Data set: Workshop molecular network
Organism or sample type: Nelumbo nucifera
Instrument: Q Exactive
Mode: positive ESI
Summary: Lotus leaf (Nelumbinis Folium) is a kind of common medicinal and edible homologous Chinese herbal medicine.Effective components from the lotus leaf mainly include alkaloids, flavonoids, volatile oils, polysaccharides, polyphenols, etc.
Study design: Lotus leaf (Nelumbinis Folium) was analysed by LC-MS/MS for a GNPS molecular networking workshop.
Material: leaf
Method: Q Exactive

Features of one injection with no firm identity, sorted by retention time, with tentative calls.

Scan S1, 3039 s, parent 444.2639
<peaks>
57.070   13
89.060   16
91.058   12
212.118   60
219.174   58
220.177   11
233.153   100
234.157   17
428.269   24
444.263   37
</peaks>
Low-mass fragments fit 89.060 C4H9O2+, 57.070 C4H9+. Formula: undetermined. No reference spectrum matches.

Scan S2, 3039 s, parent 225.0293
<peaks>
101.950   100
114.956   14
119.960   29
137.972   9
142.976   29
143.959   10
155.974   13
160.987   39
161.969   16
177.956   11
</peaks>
Likely inorganic or metal-containing ion.

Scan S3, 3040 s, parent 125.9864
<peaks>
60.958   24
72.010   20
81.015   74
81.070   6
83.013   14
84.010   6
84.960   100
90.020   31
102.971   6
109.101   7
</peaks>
Formula: undetermined. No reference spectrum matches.

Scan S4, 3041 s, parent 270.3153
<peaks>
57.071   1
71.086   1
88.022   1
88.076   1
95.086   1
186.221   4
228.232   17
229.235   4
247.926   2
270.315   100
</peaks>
Ion formula probably C18H40N+.

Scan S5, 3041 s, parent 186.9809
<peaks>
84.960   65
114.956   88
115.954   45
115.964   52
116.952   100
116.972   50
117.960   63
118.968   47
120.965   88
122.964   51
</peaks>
Likely inorganic or metal-containing ion.

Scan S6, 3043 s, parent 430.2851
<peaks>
94.065   1
203.143   1
212.118   65 "C13H14N3+"
213.121   10
219.174   100 "C15H23O+"
220.177   15
430.285   5 "C28H36N3O+ precursor"
</peaks>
Ion formula probably C28H36N3O+.
Candidates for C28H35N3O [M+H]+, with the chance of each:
CC(C)(C)c1cc(CNC(=Nc2ccccc2)Nc2ccccc2)cc(C(C)(C)C)c1O (in silico), p=0.13
none of these, p=0.87

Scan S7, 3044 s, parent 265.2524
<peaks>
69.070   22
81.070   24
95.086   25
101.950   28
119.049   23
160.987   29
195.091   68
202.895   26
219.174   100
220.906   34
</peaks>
Composition C18H33O+; not identified further. Much of the strong signal is not assigned to this ion.

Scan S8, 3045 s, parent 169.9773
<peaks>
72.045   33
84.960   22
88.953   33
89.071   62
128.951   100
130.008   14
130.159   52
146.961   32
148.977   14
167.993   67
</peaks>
Likely inorganic or metal-containing ion.

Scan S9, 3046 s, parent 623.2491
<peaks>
212.118   39 "C13H14N3+"
219.174   100 "C15H23O+"
288.149   6
313.144   29 "C19H21O4+"
406.202   18 "C25H28NO4+"
517.222   7 "C31H33O7+"
529.225   5 "C33H29N4O3+ (loss of C2H6O4)"
545.218   19 "C33H29N4O4+ (loss of C2H6O3)"
546.220   8
605.237   4
</peaks>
Ion formula probably C35H35N4O7+.

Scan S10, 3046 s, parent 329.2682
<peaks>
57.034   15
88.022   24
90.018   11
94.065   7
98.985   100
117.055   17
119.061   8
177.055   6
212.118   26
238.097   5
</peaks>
Low-mass fragments fit 119.061 C7H7N2+, 117.055 C5H9O3+, 94.065 C6H8N+. Formula: undetermined. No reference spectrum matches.

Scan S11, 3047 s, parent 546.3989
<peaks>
57.071   20 "C4H9+"
71.086   35 "C5H11+"
85.102   17 "C6H13+"
89.060   100
121.065   20 "C8H9O+"
133.086   45
165.091   17 "C10H13O2+"
219.174   18 "C15H23O+"
247.206   16 "C17H27O+"
291.231   17 "C19H31O2+"
</peaks>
Tentatively CCCCCCCCCc1ccc(OCCOCCOCCOCCOCCOCCOCCO)cc1 (C29H52O8, [M+NH4]+). Likely class: Phenol ethers.
Candidates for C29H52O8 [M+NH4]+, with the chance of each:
CCCCCCCCCc1ccc(OCCOCCOCCOCCOCCOCCOCCO)cc1, p=0.52
CCCCCCC(C)(C)c1ccc(OCCOCCOCCOCCOCCOCCOCCO)cc1, p=0.09
CCC(C)CCC(CC)c1ccc(OCCOCCOCCOCCOCCOCCOCCO)cc1, p=0.04
none of these, p=0.35

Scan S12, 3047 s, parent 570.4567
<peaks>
87.044   5 "C4H7O2+"
89.060   100 "C4H9O2+"
90.063   4
133.086   61 "C6H13O3+"
151.039   6 "C8H7O3+"
177.112   10 "C8H17O4+"
190.122   4 "C12H16NO+"
219.174   53 "C15H23O+"
220.178   7
234.185   29 "C15H24NO+"
</peaks>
Ion formula probably C29H64NO9+. The call may need more than this one scan.

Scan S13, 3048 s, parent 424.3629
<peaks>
57.071   14 "C4H9+"
81.070   19 "C6H9+"
89.060   100
95.086   16 "C7H11+"
97.029   16 "C5H5O2+"
109.101   13 "C8H13+"
123.117   23 "C9H15+"
133.086   60
202.107   22
311.294   16 "C20H39O2+"
</peaks>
Tentatively Laureth-5, CCCCCCCCCCCCOCCOCCOCCOCCOCCO or a related isomer (C22H46O6, [M+NH4]+).
Candidates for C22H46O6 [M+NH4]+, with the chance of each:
Laureth-5, CCCCCCCCCCCCOCCOCCOCCOCCOCCO, p=0.34
CCCCCCCCCCCCC(O)COCCOCCOCCOCCO, p=0.07
CCCCCCCC(CCCC)OCCOCCOCCOCCOCCO, p=0.05
CCCCC(C)CCCCCCOCCOCCOCCOCCOCCO, p=0.04
none of these, p=0.50

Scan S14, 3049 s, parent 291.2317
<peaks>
81.070   26 "C6H9+"
93.070   30 "C7H9+"
95.086   21 "C7H11+"
98.985   20
107.086   29 "C8H11+"
119.049   22 "C8H7O+"
121.101   33 "C9H13+"
135.117   37 "C10H15+"
149.133   24 "C11H17+"
251.046   100
</peaks>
Composition C19H31O2+; not identified further.

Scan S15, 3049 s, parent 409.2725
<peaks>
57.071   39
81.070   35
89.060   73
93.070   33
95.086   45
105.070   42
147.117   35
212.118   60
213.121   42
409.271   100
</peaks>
Low-mass fragments fit 147.117 C11H15+, 105.070 C8H9+, 95.086 C7H11+, 93.070 C7H9+, 89.060 C4H9O2+, 81.070 C6H9+. Formula: undetermined. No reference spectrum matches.
